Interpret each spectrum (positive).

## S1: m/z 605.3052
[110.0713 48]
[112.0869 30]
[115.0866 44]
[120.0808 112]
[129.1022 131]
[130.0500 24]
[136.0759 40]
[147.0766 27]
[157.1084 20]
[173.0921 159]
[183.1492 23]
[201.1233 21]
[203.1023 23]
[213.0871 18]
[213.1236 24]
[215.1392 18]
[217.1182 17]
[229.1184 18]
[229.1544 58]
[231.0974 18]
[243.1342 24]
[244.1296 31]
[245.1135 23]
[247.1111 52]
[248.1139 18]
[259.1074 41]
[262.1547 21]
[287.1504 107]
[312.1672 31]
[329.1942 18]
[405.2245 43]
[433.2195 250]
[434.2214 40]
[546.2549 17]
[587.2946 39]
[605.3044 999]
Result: Likely formula C27H40N8O8 ([M+H]+, ion C27H41N8O8+). Confidence 0.81. RT 2.1 min.
Peak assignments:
605.3044 C27H41N8O8+ (precursor)
587.2946 C27H39N8O7+ (H2O lost)
546.2549 C26H36N5O8+ (CH5N3 lost)
433.2195 C20H29N6O5+ (C7H12N2O3 lost)
312.1672 C13H22N5O4+
262.1547 C14H20N3O2+
259.1074 C14H15N2O3+
231.0974 C9H15N2O5+
229.1544 C11H21N2O3+
217.1182 C9H17N2O4+
215.1392 C10H19N2O3+
213.1236 C10H17N2O3+
213.0871 C9H13N2O4+
203.1023 C8H15N2O4+
201.1233 C9H17N2O3+
183.1492 C10H19N2O+
173.0921 C7H13N2O3+
157.1084 C6H13N4O+
147.0766 C5H11N2O3+
136.0759 C8H10NO+
130.0500 C5H8NO3+
120.0808 C8H10N+
115.0866 C5H11N2O+
112.0869 C5H10N3+
110.0713 C5H8N3+

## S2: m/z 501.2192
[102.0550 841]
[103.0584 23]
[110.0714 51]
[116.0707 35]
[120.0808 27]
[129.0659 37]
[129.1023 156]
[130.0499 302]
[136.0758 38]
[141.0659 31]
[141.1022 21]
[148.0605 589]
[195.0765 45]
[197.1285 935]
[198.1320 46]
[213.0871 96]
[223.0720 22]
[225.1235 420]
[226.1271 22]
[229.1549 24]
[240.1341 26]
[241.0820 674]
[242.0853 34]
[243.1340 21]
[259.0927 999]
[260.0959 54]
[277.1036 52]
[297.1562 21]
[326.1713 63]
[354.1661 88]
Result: Likely formula C21H32N4O10 ([M+H]+, ion C21H33N4O10+). Likely class: Polypeptides. Confidence 0.88. RT 2.1 min.
Peak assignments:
354.1661 C16H24N3O6+ (C5H9NO4 lost)
326.1713 C15H24N3O5+ (C6H9NO5 lost)
277.1036 C10H17N2O7+
259.0927 C10H15N2O6+
241.0820 C10H13N2O5+
225.1235 C11H17N2O3+
213.0871 C9H13N2O4+
197.1285 C10H17N2O2+
195.0765 C9H11N2O3+
148.0605 C5H10NO4+
130.0499 C5H8NO3+
110.0714 C5H8N3+
102.0550 C4H8NO2+
Structure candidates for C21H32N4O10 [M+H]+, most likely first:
CC(C)CC(NC(=O)C1CCC(=O)N1)C(=O)NC(CCC(=O)O)C(=O)NC(CCC(=O)O)C(=O)O (in silico), p=0.08
CCC(C)C(NC(=O)C1CCC(=O)N1)C(=O)NC(CCC(=O)O)C(=O)NC(CCC(=O)O)C(=O)O (in silico), p=0.07
something else, p=0.85

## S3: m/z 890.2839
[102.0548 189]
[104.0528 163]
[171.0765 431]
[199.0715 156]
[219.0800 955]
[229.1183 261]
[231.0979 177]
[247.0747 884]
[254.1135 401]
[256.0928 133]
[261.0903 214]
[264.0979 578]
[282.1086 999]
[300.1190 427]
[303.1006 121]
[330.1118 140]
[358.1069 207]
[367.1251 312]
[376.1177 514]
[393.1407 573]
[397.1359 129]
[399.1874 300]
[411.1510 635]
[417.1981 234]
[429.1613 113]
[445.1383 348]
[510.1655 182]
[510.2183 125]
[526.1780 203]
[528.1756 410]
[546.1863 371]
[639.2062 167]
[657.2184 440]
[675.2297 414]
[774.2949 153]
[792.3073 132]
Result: Precursor loses H3PO4 to 792.3073. Low-mass fragments fit 171.0765 C7H11N2O3+, 102.0548 C4H8NO2+. RT 2.1 min.

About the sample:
Species: Streptomyces sp.
MS platform: Q Exactive
Study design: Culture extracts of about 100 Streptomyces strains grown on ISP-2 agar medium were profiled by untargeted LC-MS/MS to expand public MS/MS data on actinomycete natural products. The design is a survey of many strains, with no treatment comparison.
Material: culture extract
Method: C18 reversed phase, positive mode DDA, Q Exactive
Extract: methanol
Medium: ISP-2 agar
Time: 14 days
Study: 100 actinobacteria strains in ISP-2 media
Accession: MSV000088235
